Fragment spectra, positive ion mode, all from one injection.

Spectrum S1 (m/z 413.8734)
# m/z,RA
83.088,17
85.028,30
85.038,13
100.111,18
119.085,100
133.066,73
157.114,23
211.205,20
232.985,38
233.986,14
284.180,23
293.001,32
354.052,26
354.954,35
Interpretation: By mass alone: 119.085 C9H11+, 85.028 C4H5O2+. No confident formula. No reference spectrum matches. Elutes at 0.8 min.

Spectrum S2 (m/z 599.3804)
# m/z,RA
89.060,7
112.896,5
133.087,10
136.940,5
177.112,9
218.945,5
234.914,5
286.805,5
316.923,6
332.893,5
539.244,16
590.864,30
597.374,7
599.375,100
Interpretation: By mass alone: 133.087 C6H13O3+, 89.060 C4H9O2+. Often a marker: 133.087 (polyethylene glycol unit), 89.060 (polyethylene glycol unit); isomers are possible. No confident formula. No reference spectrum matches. Elutes at 0.4 min.

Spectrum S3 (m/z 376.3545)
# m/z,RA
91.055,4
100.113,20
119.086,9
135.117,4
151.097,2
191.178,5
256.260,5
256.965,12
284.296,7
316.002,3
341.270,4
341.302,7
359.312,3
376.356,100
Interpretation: By mass alone: 135.117 C10H15+, 119.086 C9H11+, 100.113 C6H14N+, 91.055 C7H7+. Often a marker: 91.055 (benzyl or tropylium); isomers are possible. No confident formula. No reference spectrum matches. Elutes at 0.9 min.

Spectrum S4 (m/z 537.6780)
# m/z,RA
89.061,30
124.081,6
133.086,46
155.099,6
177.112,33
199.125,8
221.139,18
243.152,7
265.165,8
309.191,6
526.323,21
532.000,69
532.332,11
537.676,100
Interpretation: By mass alone: 89.061 C4H9O2+. Often a marker: 89.061 (polyethylene glycol unit); isomers are possible. No confident formula. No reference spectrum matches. Elutes at 0.4 min.

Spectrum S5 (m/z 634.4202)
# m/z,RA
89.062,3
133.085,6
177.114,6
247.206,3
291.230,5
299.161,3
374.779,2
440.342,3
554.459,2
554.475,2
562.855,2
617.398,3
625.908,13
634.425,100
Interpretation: Losses from the precursor: NH3 to 617.398, HPO3 to 554.459. No confident formula. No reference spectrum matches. Elutes at 1.0 min.

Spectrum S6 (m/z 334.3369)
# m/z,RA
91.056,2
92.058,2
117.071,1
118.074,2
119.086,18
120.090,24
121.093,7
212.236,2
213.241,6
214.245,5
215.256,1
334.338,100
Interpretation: Tentative composition C23H42N+. What was isolated is the M+2 isotope of that ion. Elutes at 1.5 min.

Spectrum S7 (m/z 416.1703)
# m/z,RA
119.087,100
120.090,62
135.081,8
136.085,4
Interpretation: By mass alone: 135.081 C9H11O+, 119.087 C9H11+. No confident formula. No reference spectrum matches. Elutes at 0.7 min.

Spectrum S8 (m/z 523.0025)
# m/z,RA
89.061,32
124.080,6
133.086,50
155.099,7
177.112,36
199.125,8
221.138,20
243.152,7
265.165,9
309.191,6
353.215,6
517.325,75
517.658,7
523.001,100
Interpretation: By mass alone: 89.061 C4H9O2+. Often a marker: 89.061 (polyethylene glycol unit); isomers are possible. No confident formula. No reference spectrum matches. Elutes at 0.4 min.

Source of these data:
Species: Mus musculus
Genotype: ob/+ heterozygote
Treatment: control diet
Strain: BTBR
Method: QTOF positive mode
Time: 36 weeks of age
Material: sciatic nerve
Study: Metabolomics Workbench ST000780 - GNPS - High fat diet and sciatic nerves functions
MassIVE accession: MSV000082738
